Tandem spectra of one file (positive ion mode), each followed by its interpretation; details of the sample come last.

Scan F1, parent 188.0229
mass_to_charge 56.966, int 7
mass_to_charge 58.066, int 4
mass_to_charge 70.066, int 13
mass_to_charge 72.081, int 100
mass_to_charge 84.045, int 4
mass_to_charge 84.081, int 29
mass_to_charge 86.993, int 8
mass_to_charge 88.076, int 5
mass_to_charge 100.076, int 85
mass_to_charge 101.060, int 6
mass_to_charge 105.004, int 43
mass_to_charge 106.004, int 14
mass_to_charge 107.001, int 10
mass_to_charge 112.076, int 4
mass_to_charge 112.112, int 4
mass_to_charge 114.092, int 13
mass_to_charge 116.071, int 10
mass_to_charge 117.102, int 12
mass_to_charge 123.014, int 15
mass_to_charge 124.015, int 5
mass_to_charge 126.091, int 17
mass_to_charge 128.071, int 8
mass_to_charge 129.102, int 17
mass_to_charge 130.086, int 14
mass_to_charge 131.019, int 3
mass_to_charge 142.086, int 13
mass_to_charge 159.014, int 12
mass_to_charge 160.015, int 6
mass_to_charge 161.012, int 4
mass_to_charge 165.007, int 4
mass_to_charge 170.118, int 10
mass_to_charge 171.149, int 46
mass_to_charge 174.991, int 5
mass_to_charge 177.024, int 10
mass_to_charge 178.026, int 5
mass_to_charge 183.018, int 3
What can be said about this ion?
Unassigned. tR 0.3 min.

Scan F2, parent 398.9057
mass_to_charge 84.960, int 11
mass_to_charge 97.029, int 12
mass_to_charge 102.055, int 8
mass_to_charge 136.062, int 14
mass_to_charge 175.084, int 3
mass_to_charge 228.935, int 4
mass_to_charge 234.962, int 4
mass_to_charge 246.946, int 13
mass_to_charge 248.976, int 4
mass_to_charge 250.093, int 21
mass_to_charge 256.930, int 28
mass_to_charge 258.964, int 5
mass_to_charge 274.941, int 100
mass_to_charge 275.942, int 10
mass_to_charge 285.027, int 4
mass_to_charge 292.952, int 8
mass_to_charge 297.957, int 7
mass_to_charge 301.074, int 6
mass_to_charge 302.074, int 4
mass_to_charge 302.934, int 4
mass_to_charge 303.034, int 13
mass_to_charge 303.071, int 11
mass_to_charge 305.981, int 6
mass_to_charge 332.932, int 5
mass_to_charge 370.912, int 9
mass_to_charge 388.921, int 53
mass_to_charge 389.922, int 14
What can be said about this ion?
Reads as inorganic or metal-containing ion. tR 0.2 min.

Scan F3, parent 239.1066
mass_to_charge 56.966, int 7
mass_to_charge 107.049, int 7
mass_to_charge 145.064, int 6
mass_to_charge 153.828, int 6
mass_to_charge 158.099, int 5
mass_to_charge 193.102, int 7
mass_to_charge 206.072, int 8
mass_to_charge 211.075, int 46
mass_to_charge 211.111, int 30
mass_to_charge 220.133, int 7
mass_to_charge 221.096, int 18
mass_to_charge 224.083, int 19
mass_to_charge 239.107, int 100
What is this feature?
The ion is C16H15O2+. tR 2.8 min.

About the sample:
Source: Rattus norvegicus
Acquired on: Q Exactive
Study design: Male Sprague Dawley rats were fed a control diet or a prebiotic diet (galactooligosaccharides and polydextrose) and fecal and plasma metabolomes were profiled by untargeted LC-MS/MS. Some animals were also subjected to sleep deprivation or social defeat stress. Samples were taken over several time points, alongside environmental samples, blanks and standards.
Strain: Sprague Dawley
Extract: methanol-water methanol-water (1:1)
Treatment: control diet
Method: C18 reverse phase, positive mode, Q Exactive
Material: feces
Time: time point 2
Latitude and longitude as deposited: 42.06 N, 87.67 W
Title: ONR Primary - Stool and Plasma
Keywords: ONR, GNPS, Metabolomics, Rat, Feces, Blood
